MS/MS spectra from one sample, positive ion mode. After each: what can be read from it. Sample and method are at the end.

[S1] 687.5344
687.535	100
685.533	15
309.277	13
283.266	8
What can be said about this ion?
Ion formula probably C41H76KO5+. Another ion of the same compound would help confirm this. Confidence 0.54. Retention 12.1 min.
Peak formulas, by exact mass: 309.277 C20H37O2+ | 283.266 C18H35O2+

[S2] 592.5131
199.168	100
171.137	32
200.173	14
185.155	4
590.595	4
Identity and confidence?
Tentative formulas, best first: C33H70NO7+ (score 0.39, explains 76%); C40H66NO2+ (score 0.14, explains 76%). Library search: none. Retention 12.6 min.

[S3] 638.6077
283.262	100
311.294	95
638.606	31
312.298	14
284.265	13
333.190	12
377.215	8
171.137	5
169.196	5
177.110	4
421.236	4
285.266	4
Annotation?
Ion formula probably C40H80NO4+. Confidence 0.85. Retention 12.7 min.
Peak formulas, by exact mass: 638.606 precursor | 311.294 C20H39O2+ | 283.262 C18H35O2+ | 171.137 C10H19O2+ | 169.196 C12H25+

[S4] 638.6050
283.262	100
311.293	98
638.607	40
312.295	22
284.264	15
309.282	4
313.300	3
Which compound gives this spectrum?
Ion formula probably C40H80NO4+. Confidence 0.85. Retention 12.7 min.
Peak formulas, by exact mass: 638.607 precursor | 311.293 C20H39O2+ | 309.282 C20H37O2+ | 283.262 C18H35O2+

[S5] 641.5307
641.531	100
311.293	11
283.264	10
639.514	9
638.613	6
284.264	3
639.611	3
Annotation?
Tentative formulas, best first: C45H69O2+ (score 0.21, explains 63%). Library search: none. Retention 13.8 min.

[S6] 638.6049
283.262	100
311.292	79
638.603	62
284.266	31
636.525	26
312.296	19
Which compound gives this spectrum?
Ion formula probably C40H80NO4+. Confidence 0.85. Retention 13.8 min.
Peak formulas, by exact mass: 638.603 precursor | 311.292 C20H39O2+ | 283.262 C18H35O2+

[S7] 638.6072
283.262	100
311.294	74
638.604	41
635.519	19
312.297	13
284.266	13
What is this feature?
Ion formula probably C40H80NO4+. Confidence 0.85. Retention 13.8 min.
Peak formulas, by exact mass: 638.604 precursor | 311.294 C20H39O2+ | 283.262 C18H35O2+

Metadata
Species named by the depositors: Homo sapiens
Acquired on: maXis
Health: no asthma
Material: child mattress dust
Project: Mattress Dust
